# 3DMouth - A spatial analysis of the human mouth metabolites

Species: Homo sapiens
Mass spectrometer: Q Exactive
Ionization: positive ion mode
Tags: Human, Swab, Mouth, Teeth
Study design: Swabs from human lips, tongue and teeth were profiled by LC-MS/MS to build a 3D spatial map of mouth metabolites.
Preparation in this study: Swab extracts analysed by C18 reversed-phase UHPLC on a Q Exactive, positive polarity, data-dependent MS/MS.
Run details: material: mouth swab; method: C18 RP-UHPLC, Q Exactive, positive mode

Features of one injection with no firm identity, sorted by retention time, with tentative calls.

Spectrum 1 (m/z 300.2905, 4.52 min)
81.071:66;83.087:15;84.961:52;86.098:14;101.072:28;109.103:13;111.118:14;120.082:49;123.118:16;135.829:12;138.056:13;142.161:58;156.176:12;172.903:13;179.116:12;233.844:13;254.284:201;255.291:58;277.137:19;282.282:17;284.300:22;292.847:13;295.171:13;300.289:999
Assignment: C18H38NO2+; most likely C18H37NO2 as [M+H]+. No structure assigned. Estimated probability 0.77.
Peaks: m/z 300.289 C18H38NO2+ (precursor) | m/z 282.282 C18H36NO+ (H2O lost) | m/z 254.284 C17H36N+ (CH2O2 lost) | m/z 156.176 C10H22N+ | m/z 142.161 C9H20N+ | m/z 123.118 C9H15+ | m/z 111.118 C8H15+ | m/z 109.103 C8H13+ | m/z 86.098 C5H12N+ | m/z 83.087 C6H11+ | m/z 81.071 C6H9+
Structure candidates for C18H37NO2 [M+H]+, most likely first: 2-(octylamino)decanoic acid, CCCCCCCCNC(CCCCCCCC)C(=O)O (12%) | 2-(dodecylamino)-4-methylpentanoic acid, CCCCCCCCCCCCNC(CC(C)C)C(=O)O (6%) | 2-(heptylamino)undecanoic acid, CCCCCCCCCC(NCCCCCCC)C(=O)O (6%) | other (76%)

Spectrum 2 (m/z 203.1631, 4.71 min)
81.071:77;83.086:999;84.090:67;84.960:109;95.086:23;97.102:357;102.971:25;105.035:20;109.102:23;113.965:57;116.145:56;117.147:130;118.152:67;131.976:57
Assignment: C11H23O3+; most likely C11H22O3 as [M+H]+. No structure assigned. Estimated probability 0.81.
Peaks: m/z 97.102 C7H13+ | m/z 83.086 C6H11+ | m/z 81.071 C6H9+
Structure candidates for C11H22O3 [M+H]+, most likely first: 2-Hydroxyundecanoate, CCCCCCCCCC(O)C(=O)O (18%) | other (82%)

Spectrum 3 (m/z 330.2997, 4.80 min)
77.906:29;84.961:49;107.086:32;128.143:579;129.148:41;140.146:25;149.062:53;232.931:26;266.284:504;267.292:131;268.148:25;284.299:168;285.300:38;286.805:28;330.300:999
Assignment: Tentative composition C19H40NO3+. Estimated probability 0.86.
Peaks: m/z 330.300 C19H40NO3+ (precursor) | m/z 266.284 C18H36N+ (CH2O2 + H2O lost) | m/z 128.143 C8H18N+ | m/z 107.086 C8H11+
Structure candidates for C19H39NO3 [M+H]+, most likely first: 10-hydroxy-2-(6-methylheptylamino)undecanoic acid, CC(C)CCCCCNC(CCCCCCCC(C)O)C(=O)O (17%) | other (83%)
